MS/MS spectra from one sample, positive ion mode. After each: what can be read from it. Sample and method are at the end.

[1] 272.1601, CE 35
70.0648 100 C4H8N+
72.0805 6 C4H10N+
169.1330 33 C9H17N2O+
175.1071 6 C7H15N2O3+ loss of C5H7NO
197.1279 7 C10H17N2O2+ loss of C2H5NO2
Call: [M+H]+ of C12H21N3O4; probably Pro-Val-Gly, CC(C)C(NC(=O)C1CCCN1)C(=O)NCC(=O)O or a near isomer. tR 529 s.
Ranked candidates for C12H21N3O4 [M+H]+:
  Pro-Val-Gly, CC(C)C(NC(=O)C1CCCN1)C(=O)NCC(=O)O 80%
  other 20%

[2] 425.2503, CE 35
70.0648 100 C4H8N+
115.0862 15 C5H11N2O+
127.0862 19 C6H11N2O+
129.1018 30 C6H13N2O+
141.1016 38 C7H13N2O+
155.0813 39 C7H11N2O2+
159.0097 16
169.0967 17 C8H13N2O2+
200.1391 41 C9H18N3O2+
220.9341 20
226.1180 51 C10H16N3O3+
257.1592 34 C11H21N4O3+
394.2088 23
425.2509 87 precursor
Call: C19H33N6O5+; most likely C19H32N6O5 as [M+H]+. No structure assigned. A better scan would help confirm this. tR 530 s.

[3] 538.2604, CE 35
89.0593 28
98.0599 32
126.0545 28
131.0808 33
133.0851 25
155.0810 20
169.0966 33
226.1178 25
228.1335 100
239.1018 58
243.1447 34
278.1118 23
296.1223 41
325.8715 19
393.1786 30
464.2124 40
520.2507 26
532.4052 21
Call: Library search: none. Formula: undetermined. tR 525 s.

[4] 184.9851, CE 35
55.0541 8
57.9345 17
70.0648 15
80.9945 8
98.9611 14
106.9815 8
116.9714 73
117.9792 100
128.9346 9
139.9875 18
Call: Likely inorganic or metal-containing ion. tR 532 s.

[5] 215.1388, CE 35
55.0541 17 C4H7+
70.0648 39 C4H8N+
71.9266 8
72.0805 83 C4H10N+
98.9842 10
116.0702 100 C5H10NO2+ loss of C5H9NO
117.9480 8
168.1550 8
171.0178 8
Call: [M+H]+ of C10H18N2O3; probably Valylproline, CC(C)C(N)C(=O)N1CCCC1C(=O)O or a near isomer. tR 518 s.
Ranked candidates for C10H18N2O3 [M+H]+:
  Valylproline, CC(C)C(N)C(=O)N1CCCC1C(=O)O 75%
  other 25%

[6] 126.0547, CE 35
53.0383 12 C4H5+ loss of C2H3NO2
53.0395 2
54.0335 3 C3H4N+ loss of C3H4O2
56.0492 9 C3H6N+ loss of C3H2O2
56.9645 13
70.0648 5 C4H8N+ loss of C2O2
71.0124 7 C3H3O2+ loss of C3H5N
80.0492 9 C5H6N+ loss of CH2O2
81.0330 9 C5H5O+ loss of CH3NO
84.9593 15
98.0597 4 C5H8NO+ loss of CO
102.9699 6
108.0439 11 C6H6NO+ loss of H2O
110.9502 2
120.9803 2
126.0545 100 precursor
Call: Composition C6H8NO2+; not identified further. Possibly formed in the source. tR 526 s.

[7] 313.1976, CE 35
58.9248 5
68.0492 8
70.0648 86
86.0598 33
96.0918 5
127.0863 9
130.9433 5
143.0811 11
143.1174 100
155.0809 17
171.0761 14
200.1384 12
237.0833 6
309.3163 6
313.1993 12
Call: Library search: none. Formula: undetermined. The spectrum may be mixed. tR 519 s.

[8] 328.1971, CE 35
62.0294 12
63.9875 12
67.0641 12
70.0648 100 C4H8N+
72.0805 17 C4H10N+
89.0594 18
93.0363 60
98.9838 14
104.8548 12
112.0753 59 C6H10NO+
116.0522 20
117.0726 26
127.0862 28 C6H11N2O+
129.1018 47 C6H13N2O+
140.0699 27 C7H10NO2+
155.0813 22 C7H11N2O2+
191.8943 15
305.3366 13
Call: Best ion formula, uncertain: C14H26N5O4+. The spectrum may be mixed. tR 526 s.

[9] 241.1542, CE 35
58.0650 8 C3H8N+
62.0142 9
79.9384 9
84.0806 15 C5H10N+
119.1477 8
128.1070 9 C7H14NO+
147.1156 8 C11H15+ loss of CH6N2O3
173.8972 8
241.1542 100 precursor
Call: Best ion formula, uncertain: C12H21N2O3+. tR 531 s.

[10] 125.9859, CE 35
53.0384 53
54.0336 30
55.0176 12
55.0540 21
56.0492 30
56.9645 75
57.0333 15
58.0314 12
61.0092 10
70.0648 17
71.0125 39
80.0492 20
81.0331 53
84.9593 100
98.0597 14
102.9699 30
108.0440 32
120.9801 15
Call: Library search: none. Formula: undetermined. The spectrum may be mixed. tR 521 s.

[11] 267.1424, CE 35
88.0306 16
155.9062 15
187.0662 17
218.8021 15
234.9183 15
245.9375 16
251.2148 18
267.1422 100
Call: Composition C10H20N4NaO3+; not identified further. This ion alone may not settle the call. tR 522 s.

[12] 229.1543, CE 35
70.0648 44 C4H8N+
79.9745 10
93.0247 11
142.0859 41 C7H12NO2+ loss of C4H9NO
182.1928 10
200.0624 11
202.0692 11
226.1378 10
229.1539 100 precursor
Call: Best ion formula, uncertain: C11H21N2O3+. tR 523 s.
Ranked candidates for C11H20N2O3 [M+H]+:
  CC(C)NC(=O)C1CCCN1C(=O)C(C)O 12%
  other 88%

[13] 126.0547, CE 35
53.0383 8 C4H5+ loss of C2H3NO2
54.0336 2 C3H4N+ loss of C3H4O2
56.0492 6 C3H6N+ loss of C3H2O2
56.0506 2
56.9645 11
57.0334 4 C3H5O+ loss of C3H3NO
68.9968 3 C3HO2+ loss of C3H7N
70.0648 3 C4H8N+ loss of C2O2
71.0124 5 C3H3O2+ loss of C3H5N
80.0492 9 C5H6N+ loss of CH2O2
81.0331 7 C5H5O+ loss of CH3NO
84.9593 13
102.9699 3
108.0439 9 C6H6NO+ loss of H2O
120.9804 2
126.0545 100 precursor
Call: Composition C6H8NO2+; not identified further. Possibly formed in the source. tR 529 s.

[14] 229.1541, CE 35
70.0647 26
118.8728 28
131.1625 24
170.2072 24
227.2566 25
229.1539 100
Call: Composition C11H21N2O3+; not identified further. A better scan would help confirm this. tR 526 s.

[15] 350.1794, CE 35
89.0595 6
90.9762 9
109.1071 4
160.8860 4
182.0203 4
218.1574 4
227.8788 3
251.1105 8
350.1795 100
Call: Best ion formula, uncertain: C14H25N5NaO4+. This ion alone may not settle the call. tR 523 s.

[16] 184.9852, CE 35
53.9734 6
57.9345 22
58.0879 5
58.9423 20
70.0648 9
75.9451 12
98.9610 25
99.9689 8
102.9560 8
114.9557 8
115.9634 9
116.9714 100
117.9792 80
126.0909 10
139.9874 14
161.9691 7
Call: Likely inorganic or metal-containing ion. tR 525 s.

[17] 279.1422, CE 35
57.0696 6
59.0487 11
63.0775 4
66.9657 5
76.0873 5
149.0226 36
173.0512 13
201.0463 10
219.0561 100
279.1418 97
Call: Composition C11H20N4NaO3+; not identified further. This ion alone may not settle the call. The spectrum may be mixed. tR 527 s.

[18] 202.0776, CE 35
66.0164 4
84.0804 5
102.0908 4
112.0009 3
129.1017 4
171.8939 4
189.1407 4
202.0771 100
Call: Best ion formula, uncertain: C2H12N5O6+. Possibly formed in the source. tR 518 s.

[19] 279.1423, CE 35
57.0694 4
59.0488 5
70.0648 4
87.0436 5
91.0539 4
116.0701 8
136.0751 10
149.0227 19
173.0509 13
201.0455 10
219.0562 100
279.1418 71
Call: Composition C11H20N4NaO3+; not identified further. This ion alone may not settle the call. The spectrum may be mixed. tR 531 s.

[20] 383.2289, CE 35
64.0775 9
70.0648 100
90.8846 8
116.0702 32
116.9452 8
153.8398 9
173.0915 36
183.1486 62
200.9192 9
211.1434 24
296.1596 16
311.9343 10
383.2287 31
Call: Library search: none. Formula: undetermined. tR 527 s.

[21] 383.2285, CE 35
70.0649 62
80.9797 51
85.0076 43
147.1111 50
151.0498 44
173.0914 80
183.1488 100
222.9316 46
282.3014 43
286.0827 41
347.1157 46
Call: Best ion formula, uncertain: C18H31N4O5+. A better scan would help confirm this. tR 530 s.

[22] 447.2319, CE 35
82.9807 2
204.2154 2
291.1419 11 C12H20N4NaO3+
311.8528 2
319.1739 3 C16H26NNaO4+•
348.1636 12 C14H23N5NaO4+ loss of C5H9NO
447.2319 100 precursor
Call: C19H32N6NaO5+; most likely C19H32N6O5 as [M+Na]+. No structure assigned. This ion alone may not settle the call. tR 526 s.

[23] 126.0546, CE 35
53.0384 5 C4H5+ loss of C2H3NO2
54.0336 5 C3H4N+ loss of C3H4O2
56.0492 7 C3H6N+ loss of C3H2O2
56.9645 16
70.0648 3 C4H8N+ loss of C2O2
71.0125 5 C3H3O2+ loss of C3H5N
80.0491 8 C5H6N+ loss of CH2O2
81.0331 6 C5H5O+ loss of CH3NO
84.9593 18
102.9701 4
108.0441 8 C6H6NO+ loss of H2O
109.0281 3 C6H5O2+ loss of NH3
120.9804 3
126.0545 100 precursor
Call: C6H8NO2+; most likely C6H7NO2 as [M+H]+. No structure assigned. tR 519 s.
Ranked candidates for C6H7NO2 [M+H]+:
  7-methyl-4H-1,4-oxazepin-5-one, CC1=CC(=O)NC=CO1 9%
  2-methyl-4H-1,4-oxazepin-5-one, CC1=CNC(=O)C=CO1 6%
  Cc1occc(=O)c1N (in silico) 4%
  2-methyl-1,4-oxazepin-6-ol, CC1=CN=CC(O)=CO1 3%
  Cc1c(N)occc1=O (in silico) 3%
  other 75%

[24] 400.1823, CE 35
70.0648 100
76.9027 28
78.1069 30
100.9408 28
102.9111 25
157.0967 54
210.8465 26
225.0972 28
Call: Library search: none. Formula: undetermined. tR 530 s.

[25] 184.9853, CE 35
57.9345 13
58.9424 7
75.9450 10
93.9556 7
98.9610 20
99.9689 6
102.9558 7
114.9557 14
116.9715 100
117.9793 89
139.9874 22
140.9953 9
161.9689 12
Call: Likely inorganic or metal-containing ion. tR 518 s.

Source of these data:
Organism or sample type: Homo sapiens
Acquired on: Obitrap ID-X Tribrid
Time: 790 days post-mortem
Decomposition stage: Skeletonised
Clinical group: deceased body donor
Method: HILIC, positive ESI, metabolomics
Material: tibial bone
Study: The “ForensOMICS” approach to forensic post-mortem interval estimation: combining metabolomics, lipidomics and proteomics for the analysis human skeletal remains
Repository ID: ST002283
